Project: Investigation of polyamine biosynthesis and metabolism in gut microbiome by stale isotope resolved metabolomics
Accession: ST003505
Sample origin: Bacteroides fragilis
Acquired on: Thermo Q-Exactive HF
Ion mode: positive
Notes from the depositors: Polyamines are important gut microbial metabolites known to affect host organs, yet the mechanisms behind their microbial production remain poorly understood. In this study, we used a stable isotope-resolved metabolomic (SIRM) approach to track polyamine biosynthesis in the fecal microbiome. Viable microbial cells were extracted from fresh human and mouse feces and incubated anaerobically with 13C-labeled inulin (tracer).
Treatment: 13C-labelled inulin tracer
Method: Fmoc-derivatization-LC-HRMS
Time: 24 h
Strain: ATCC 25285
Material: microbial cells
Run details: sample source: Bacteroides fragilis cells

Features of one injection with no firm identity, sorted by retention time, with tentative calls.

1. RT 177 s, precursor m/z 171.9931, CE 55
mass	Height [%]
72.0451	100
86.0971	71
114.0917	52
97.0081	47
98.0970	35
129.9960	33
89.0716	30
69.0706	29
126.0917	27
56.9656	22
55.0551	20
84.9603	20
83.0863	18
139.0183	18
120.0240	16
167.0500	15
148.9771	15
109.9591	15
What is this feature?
Not annotated. The spectrum may be mixed.

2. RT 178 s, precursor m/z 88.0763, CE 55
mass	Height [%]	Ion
88.0763	100	precursor
70.0659	1	C4H8N+
66.9525	1
72.0451	1	C3H6NO+
71.0709	1
67.9526	1
Best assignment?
Ion C4H10NO+, likely [M+H]+ of C4H9NO; structure open.
Chance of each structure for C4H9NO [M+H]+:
- Dimethylacetamide, CC(=O)N(C)C (0.11)
- Isobutyramide, CC(C)C(N)=O (0.07)
- Butyramide, CCCC(N)=O (0.06)
- 2-(1-Aziridinyl)ethanol, OCCN1CC1 (0.05)
- 3-iminobutan-1-ol, CC(=N)CCO (0.04)
- none of these (0.67)

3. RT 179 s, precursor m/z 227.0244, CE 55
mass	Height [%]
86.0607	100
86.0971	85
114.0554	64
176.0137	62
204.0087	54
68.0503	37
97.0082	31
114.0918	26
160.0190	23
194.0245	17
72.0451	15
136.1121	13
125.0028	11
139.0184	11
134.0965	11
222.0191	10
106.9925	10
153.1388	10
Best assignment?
Fragments with one fitting formula: 72.0451 C3H6NO+, 68.0503 C4H6N+. The spectrum may be mixed.

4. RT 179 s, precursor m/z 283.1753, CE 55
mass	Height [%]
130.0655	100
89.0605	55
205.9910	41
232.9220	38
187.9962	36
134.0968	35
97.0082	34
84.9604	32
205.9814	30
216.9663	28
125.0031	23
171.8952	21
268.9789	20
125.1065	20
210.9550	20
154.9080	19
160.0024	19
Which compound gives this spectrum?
Tentative composition C12H27O7+. Some main peaks are unassigned, so the spectrum may be mixed.

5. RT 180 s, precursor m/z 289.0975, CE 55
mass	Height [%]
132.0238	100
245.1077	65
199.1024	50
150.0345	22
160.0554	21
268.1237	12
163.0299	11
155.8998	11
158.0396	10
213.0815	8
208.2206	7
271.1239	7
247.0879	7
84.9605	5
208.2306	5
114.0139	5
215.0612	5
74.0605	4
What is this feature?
Losses from the precursor: CO2 to 245.1077, C5H7NO3 to 160.0554.

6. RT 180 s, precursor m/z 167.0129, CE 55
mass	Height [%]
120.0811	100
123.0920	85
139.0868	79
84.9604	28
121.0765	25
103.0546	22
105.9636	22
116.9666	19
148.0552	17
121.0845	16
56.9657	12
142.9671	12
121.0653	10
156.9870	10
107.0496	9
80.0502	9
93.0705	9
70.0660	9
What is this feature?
No annotation.

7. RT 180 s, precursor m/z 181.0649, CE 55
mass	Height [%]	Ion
181.0650	100
153.0701	95	C12H9+
152.0623	45	C12H8+•
174.9852	17
154.0734	5
169.0648	4
179.0813	2
Identity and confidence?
Ion C13H9O+, likely [M+H]+ of C13H8O; structure open.
Chance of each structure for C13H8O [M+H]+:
- Fluorenone, O=C1c2ccccc2-c2ccccc21 (0.43)
- Phenalen-1-one, O=C1C=Cc2cccc3cccc1c23 (0.06)
- none of these (0.51)

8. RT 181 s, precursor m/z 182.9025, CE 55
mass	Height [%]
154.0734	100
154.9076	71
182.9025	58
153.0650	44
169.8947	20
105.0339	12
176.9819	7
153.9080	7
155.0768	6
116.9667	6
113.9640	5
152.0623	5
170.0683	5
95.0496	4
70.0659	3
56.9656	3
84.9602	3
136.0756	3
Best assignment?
Likely inorganic or metal-containing ion.

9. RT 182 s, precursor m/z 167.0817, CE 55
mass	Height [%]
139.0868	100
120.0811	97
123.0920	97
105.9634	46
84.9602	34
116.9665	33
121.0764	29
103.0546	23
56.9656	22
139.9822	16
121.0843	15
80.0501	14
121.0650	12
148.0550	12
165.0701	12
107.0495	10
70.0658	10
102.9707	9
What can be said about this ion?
Ion C8H11N2O2+, likely [M+H]+ of C8H10N2O2; structure open. The spectrum may be mixed.

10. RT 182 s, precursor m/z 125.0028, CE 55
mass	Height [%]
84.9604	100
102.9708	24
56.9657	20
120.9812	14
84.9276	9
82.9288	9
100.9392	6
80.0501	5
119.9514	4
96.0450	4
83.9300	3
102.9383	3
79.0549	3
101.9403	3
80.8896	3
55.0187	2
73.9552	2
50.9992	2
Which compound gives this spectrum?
Likely inorganic or metal-containing ion.

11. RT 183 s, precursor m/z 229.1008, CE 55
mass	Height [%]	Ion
141.1024	100	C7H13N2O+
113.1078	79	C6H13N2+
85.0403	74	C3H5N2O+
181.0973	72	C9H13N2O2+
125.0713	58	C6H9N2O+
113.0350	49	C4H5N2O2+
155.9000	30
70.0659	22	C4H8N+
86.0972	21	C5H12N+
169.0973	21	C8H13N2O2+
153.1025	15	C8H13N2O+
84.0815	9	C5H10N+
211.1078	8
84.0450	7	C4H6NO+
69.0707	5	C5H9+
72.0816	4	C4H10N+
142.1060	4
97.0082	4
Best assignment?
Tentative composition C10H17N2O2S+. The spectrum may be mixed.
Chance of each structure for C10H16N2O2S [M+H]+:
- cyclo(methionylpropyl), CSCCC1NC(=O)C2CCCN2C1=O (0.22)
- none of these (0.78)

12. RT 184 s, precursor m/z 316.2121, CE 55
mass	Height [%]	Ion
102.0919	100	C5H12NO+
81.0705	19	C6H9+
84.0815	16	C5H10N+
123.1171	15	C9H15+
160.0186	12
115.0393	8	C5H7O3+
58.0660	4
128.1071	4
62.0608	4
304.8798	3
95.0864	3
227.0977	3
132.0238	2
103.0951	2
67.0551	2
273.1027	2
Identity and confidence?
Ion C16H30NO5+, likely [M+H]+ of C16H29NO5; structure open.

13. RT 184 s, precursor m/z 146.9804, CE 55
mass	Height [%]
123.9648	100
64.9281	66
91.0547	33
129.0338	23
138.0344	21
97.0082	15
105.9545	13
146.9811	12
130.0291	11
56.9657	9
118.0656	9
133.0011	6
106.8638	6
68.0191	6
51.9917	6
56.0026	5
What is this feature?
Likely inorganic or metal-containing ion.

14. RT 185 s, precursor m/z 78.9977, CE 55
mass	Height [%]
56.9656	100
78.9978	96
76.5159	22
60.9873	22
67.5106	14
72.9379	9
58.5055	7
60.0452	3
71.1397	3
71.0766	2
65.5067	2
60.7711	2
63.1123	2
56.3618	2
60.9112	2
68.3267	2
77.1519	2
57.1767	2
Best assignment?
Likely inorganic or metal-containing ion.

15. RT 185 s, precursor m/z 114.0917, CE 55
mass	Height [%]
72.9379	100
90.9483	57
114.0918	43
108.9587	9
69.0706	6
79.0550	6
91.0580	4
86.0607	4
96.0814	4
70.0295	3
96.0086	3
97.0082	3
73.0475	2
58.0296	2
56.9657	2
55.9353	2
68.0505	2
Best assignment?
Tentative composition C6H12NO+. Some main peaks are unassigned, so the spectrum may be mixed. The spectrum may be mixed.

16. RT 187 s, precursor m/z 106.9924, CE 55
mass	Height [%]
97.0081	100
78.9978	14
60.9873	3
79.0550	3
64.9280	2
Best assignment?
Likely aluminium adduct ion: AlCH4O4+.

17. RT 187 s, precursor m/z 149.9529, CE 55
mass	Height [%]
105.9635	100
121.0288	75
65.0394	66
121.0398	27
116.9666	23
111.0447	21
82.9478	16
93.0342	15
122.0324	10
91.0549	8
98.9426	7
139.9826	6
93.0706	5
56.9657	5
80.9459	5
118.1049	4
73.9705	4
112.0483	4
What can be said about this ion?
Losses from the precursor: CO2 to 105.9635.

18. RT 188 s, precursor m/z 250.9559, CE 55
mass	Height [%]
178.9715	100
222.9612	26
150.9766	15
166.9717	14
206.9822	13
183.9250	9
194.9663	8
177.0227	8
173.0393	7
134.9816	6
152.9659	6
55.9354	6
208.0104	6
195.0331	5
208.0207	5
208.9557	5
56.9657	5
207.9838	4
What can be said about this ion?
Likely inorganic or metal-containing ion.

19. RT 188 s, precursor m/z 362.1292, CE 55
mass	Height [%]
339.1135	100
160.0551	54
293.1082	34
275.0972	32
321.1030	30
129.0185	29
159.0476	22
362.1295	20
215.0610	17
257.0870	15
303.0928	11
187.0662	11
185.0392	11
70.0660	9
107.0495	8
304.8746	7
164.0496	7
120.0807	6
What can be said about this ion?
Fragments with one fitting formula: 107.0495 C7H7O+, 70.0660 C4H8N+.

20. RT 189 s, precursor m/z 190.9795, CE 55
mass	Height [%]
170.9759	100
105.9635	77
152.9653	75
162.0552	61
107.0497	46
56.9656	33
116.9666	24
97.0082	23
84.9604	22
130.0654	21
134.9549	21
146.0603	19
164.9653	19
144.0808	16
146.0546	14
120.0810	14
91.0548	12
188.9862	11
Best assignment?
Likely inorganic or metal-containing ion.

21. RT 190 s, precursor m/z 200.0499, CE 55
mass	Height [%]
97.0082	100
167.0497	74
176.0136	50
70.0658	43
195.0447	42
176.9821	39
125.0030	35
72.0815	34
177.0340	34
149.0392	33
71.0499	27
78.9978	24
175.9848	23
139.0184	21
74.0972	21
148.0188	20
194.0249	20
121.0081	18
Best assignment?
Fragments with one fitting formula: 72.0815 C4H10N+, 71.0499 C4H7O+, 70.0658 C4H8N+. Commonly read as 70.0658 (proline immonium), though other structures fit. The spectrum may be mixed.

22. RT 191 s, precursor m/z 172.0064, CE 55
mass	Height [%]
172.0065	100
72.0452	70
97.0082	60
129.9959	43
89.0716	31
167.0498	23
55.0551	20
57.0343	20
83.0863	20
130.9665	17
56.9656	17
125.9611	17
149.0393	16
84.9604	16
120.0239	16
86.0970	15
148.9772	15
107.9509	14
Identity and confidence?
Losses from the precursor: C2H2O to 129.9959. The spectrum may be mixed.

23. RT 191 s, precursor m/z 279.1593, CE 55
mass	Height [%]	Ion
149.0235	100	C8H5O3+
203.8096	13
84.9604	9
121.0289	7	C7H5O2+
57.0707	6	C4H9+
65.9203	5
65.9475	4
61.0381	4
170.8688	4
183.9256	4
221.1866	4
206.0715	4
65.8934	4
192.8895	3
74.9759	3
Best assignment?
Ion C16H23O4+, likely [M+H]+ of C16H22O4; structure open.
Chance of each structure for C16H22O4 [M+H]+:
- Dibutyl phthalate, CCCCOC(=O)c1ccccc1C(=O)OCCCC (0.39)
- O=C1CCC2(CC1)OOC1(O2)C2CC3CC(C2)CC1C3 (0.22)
- Diisobutyl phthalate, CC(C)COC(=O)c1ccccc1C(=O)OCC(C)C (0.10)
- Octyl hydrogen phthalate, CCCCCCCCOC(=O)c1ccccc1C(=O)O (0.05)
- none of these (0.24)

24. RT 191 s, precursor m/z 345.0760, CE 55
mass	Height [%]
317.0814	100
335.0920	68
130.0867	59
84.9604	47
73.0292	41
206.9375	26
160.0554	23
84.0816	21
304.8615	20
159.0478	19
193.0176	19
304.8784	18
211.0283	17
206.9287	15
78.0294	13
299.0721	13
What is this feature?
Losses from the precursor: CO to 317.0814, CH2O2 to 299.0721. Fragments with one fitting formula: 130.0867 C6H12NO2+, 84.0816 C5H10N+, 73.0292 C3H5O2+. Commonly read as 84.0816 (lysine or pipecolate immonium), though other structures fit.

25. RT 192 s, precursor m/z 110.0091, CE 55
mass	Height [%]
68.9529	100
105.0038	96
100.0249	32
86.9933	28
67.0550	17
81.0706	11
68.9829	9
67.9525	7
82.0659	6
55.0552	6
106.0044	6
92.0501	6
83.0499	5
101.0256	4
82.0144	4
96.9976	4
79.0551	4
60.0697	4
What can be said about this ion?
Not annotated. The spectrum may be mixed.
